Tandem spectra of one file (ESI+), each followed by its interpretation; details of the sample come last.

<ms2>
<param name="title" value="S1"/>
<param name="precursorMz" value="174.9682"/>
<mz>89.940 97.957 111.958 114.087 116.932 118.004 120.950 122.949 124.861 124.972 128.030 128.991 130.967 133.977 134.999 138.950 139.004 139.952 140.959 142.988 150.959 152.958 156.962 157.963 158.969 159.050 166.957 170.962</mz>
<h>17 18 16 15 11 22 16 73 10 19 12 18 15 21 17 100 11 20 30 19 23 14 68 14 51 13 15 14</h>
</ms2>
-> Reads as inorganic or metal-containing ion. Confidence 0.80. It comes off at 1.1 min.

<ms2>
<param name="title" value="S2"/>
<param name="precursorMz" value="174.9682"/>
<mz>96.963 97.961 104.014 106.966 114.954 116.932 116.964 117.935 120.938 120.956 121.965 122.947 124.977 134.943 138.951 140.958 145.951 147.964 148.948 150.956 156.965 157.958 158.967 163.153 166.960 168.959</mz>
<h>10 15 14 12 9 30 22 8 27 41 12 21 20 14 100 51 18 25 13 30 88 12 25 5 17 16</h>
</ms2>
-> Reads as inorganic or metal-containing ion. A better scan would help confirm this. Confidence 0.74. It comes off at 1.5 min.

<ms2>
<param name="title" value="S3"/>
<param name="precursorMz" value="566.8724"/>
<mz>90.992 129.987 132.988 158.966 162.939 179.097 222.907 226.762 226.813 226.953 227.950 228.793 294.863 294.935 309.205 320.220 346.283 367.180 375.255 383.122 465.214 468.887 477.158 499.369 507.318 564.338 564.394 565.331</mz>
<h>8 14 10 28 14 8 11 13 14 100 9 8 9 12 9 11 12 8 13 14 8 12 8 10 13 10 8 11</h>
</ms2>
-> Reads as inorganic or metal-containing ion. A better scan would help confirm this. Confidence 0.75. It comes off at 9.3 min.

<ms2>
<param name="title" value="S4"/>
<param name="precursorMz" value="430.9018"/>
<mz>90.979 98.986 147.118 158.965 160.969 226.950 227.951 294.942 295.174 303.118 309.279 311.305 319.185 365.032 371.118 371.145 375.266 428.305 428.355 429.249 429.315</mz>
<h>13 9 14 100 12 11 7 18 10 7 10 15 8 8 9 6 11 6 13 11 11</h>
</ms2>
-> Reads as inorganic or metal-containing ion. A better scan would help confirm this. Confidence 0.67. It comes off at 9.5 min.

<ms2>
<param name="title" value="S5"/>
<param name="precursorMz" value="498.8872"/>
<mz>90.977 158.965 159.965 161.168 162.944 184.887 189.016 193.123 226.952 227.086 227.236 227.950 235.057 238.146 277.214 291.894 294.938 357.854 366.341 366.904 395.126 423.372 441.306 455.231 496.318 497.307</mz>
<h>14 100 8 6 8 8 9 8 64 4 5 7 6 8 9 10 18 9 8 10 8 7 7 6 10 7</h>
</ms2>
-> Reads as inorganic or metal-containing ion. Confidence 0.80. It comes off at 9.6 min.

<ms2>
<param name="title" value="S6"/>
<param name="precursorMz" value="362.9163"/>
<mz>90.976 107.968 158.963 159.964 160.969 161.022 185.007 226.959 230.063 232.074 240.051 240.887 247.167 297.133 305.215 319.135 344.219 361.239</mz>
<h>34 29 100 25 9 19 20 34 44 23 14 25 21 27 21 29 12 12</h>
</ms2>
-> Reads as inorganic or metal-containing ion. A better scan would help confirm this. Confidence 0.78. It comes off at 9.8 min.

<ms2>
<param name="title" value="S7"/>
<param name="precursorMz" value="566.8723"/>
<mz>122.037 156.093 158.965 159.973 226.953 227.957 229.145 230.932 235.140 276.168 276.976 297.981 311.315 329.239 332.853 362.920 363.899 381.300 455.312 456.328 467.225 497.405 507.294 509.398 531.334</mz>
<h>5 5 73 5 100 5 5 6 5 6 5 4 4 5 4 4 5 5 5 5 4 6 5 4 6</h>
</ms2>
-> Reads as inorganic or metal-containing ion. A better scan would help confirm this. Confidence 0.64. It comes off at 9.8 min.

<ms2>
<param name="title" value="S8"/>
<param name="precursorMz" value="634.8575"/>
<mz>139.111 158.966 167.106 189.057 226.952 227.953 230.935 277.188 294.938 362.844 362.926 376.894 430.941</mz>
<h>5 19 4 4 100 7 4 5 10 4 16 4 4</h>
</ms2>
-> Reads as inorganic or metal-containing ion. Confidence 0.80. It comes off at 10.0 min.

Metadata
Species: Acropora yongei
MS platform: maXis
Sample: extract: 70% methanol; method: C18 UPLC, positive ESI, maXis Q-TOF; material: coral tissue extract
Study: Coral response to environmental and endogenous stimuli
